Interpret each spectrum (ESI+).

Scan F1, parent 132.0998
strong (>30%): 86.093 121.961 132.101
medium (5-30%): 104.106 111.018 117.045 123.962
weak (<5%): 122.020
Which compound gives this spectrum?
Losses from the precursor: CH2O2 to 86.093. By mass alone: 104.106 C5H14NO+. Formula: undetermined. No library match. tR 843 s.

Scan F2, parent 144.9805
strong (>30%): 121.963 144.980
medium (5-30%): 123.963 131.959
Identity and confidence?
Reads as inorganic or metal-containing ion. (p = 0.80). tR 848 s.

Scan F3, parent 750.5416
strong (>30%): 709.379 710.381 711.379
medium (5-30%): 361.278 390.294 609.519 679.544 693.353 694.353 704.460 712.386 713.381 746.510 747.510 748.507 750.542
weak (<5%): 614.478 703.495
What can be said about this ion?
The ion is C43H77NO7P+. Some main peaks are unassigned, so the spectrum may be mixed. tR 849 s.

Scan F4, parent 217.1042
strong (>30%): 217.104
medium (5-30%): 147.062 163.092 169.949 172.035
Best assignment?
Reads as inorganic or metal-containing ion. This scan alone may not settle the call. (p = 0.76). tR 859 s.

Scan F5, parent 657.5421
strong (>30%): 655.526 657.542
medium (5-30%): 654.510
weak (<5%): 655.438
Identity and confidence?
Reads as inorganic or metal-containing ion. (p = 0.80). tR 877 s.

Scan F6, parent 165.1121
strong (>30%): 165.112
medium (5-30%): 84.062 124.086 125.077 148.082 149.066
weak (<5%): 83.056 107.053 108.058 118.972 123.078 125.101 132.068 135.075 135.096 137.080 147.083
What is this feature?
Ion formula probably C7H17O4+. This scan alone may not settle the call. tR 878 s.

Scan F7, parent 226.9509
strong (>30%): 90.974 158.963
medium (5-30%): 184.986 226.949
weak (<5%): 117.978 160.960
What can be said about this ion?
Reads as inorganic or metal-containing ion. (p = 0.80). tR 878 s.

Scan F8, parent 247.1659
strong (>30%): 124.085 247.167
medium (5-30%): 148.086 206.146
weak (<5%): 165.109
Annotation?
Ion formula probably C12H19N6+. This scan alone may not settle the call. Some main peaks are unassigned, so the spectrum may be mixed. tR 878 s.

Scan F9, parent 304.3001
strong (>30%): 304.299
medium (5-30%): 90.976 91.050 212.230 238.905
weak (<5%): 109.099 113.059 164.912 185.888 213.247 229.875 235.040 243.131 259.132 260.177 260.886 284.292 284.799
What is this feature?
Ion formula probably C21H38N+. tR 879 s.

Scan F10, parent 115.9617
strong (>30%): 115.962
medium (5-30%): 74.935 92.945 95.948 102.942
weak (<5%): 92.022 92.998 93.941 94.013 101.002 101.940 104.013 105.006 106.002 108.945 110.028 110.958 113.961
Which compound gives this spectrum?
Reads as inorganic or metal-containing ion. This scan alone may not settle the call. (p = 0.76). tR 882 s.

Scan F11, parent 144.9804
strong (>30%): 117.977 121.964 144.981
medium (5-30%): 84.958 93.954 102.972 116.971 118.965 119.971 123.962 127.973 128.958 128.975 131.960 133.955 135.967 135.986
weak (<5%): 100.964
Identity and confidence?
Reads as inorganic or metal-containing ion. (p = 0.80). tR 882 s.

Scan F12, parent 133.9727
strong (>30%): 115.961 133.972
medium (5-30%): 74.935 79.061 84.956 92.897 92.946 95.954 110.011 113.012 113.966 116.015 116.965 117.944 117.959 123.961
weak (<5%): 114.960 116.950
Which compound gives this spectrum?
Ion C3H4NOS2+, likely [M+H]+ of C3H3NOS2; structure open. This scan alone may not settle the call. (p = 0.87). tR 882 s.
Fragment ions: 92.946 CHOS2+ loss of C2H3N; 115.961 C3H2NS2+ loss of H2O; 133.972 precursor

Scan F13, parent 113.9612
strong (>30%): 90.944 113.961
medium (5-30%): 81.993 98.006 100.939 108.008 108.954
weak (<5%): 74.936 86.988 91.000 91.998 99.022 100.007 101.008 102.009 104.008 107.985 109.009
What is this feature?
Reads as inorganic or metal-containing ion. This scan alone may not settle the call. (p = 0.55). tR 884 s.

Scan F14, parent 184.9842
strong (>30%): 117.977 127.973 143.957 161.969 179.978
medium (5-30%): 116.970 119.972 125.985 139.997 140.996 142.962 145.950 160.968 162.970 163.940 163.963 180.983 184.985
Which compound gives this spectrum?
Reads as inorganic or metal-containing ion. (p = 0.80). tR 884 s.

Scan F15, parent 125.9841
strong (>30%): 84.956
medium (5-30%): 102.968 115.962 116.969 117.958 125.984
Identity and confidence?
Reads as inorganic or metal-containing ion. (p = 0.80). tR 885 s.

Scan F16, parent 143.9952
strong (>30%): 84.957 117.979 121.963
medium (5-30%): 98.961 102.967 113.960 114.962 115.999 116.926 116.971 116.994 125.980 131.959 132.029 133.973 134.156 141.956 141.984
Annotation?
Reads as inorganic or metal-containing ion. (p = 0.80). tR 886 s.

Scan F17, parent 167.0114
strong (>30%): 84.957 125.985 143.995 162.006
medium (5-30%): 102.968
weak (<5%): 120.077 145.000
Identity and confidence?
Reads as inorganic or metal-containing ion. (p = 0.80). tR 886 s.

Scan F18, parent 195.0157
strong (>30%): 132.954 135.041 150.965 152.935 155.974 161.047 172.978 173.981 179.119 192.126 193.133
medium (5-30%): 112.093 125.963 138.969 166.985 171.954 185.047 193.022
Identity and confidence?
Reads as inorganic or metal-containing ion. (p = 0.65). tR 889 s.

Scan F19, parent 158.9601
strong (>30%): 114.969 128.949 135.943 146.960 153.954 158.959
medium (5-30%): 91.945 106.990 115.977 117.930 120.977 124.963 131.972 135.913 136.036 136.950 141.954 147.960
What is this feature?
Reads as inorganic or metal-containing ion. (p = 0.80). tR 889 s.

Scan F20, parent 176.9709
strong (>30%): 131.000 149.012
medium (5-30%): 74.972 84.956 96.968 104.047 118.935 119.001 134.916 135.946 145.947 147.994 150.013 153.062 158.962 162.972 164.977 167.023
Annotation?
Ion formula probably CH7O6P2+. Some main peaks are unassigned, so the spectrum may be mixed. tR 890 s.

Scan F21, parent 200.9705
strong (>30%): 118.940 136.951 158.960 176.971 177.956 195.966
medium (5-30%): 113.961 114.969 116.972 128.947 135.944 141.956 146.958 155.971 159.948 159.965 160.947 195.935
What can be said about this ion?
Reads as inorganic or metal-containing ion. (p = 0.80). tR 890 s.

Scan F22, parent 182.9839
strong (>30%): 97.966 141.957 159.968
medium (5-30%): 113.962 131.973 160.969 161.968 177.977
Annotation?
Reads as inorganic or metal-containing ion. (p = 0.80). tR 892 s.

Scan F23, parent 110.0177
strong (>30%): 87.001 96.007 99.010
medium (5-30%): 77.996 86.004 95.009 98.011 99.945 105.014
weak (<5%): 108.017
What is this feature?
Probably not a sample metabolite as such: magnesium adduct ion, MgC2H7O2Na+. (p = 0.81). tR 893 s.

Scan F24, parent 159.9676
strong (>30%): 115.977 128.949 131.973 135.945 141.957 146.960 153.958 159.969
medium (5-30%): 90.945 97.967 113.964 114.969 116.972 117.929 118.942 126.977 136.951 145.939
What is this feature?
Reads as inorganic or metal-containing ion. (p = 0.80). tR 894 s.

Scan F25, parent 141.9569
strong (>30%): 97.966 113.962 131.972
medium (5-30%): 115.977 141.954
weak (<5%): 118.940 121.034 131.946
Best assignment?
Reads as inorganic or metal-containing ion. (p = 0.80). tR 895 s.

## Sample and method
Organism: Mus musculus
MS platform: maXis
Preparation in this study: Feces extracted with ethanol-water (9:1), sulfadimethoxine internal standard; reverse-phase C18 LC-MS, ESI positive, maXis Impact HD.
Study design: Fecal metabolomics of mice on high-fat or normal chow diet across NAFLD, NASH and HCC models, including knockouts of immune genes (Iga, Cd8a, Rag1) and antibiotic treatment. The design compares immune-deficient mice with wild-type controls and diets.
Treatment: high-fat diet
Antibiotics: none
Time: 11 months
Extract: ethanol-water (9:1)
Method: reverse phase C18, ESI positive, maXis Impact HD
Health: NASH, HCC, no IgA
Material: feces
Strain: C57Bl/6
Genotype: Iga knockout
Project: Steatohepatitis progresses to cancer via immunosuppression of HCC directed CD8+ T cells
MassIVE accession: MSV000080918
